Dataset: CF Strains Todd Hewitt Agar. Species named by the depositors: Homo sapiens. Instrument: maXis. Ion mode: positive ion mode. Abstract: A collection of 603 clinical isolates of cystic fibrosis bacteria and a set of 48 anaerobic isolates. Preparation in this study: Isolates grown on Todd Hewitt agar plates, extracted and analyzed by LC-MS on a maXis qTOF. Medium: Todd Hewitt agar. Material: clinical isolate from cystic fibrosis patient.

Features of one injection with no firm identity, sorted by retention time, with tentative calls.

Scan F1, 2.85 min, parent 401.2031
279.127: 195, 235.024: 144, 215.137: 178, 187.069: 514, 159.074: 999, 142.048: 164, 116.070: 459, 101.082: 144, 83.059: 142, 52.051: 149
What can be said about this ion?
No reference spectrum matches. No confident formula. By mass alone: 116.070 C5H10NO2+.

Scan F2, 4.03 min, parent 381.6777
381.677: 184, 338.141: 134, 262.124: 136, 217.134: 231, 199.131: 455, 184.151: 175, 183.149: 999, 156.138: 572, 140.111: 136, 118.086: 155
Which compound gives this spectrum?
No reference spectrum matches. No confident formula. By mass alone: 118.086 C5H12NO2+.

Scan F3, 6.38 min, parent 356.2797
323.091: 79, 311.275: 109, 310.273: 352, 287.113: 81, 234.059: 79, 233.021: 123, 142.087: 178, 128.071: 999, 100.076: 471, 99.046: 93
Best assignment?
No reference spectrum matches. Ranked ion formulas (unconfirmed): C20H38NO4+ 0.86. If right, neutral C20H37NO4, [M+H]+. Assuming C20H38NO4+: assigned ions: 310.273 C19H36NO2+, 142.087 C7H12NO2+, 128.071 C6H10NO2+, 100.076 C5H10NO+. Losses from the precursor: CH2O2 to 310.273.

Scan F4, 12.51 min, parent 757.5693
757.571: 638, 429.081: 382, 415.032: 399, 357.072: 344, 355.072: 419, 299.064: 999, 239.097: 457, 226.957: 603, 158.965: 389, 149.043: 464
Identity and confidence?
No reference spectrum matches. No confident formula.

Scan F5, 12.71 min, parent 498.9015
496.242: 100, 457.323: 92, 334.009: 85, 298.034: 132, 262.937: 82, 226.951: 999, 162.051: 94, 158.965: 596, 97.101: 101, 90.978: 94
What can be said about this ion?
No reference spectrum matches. No confident formula. By mass alone: 97.101 C7H13+.
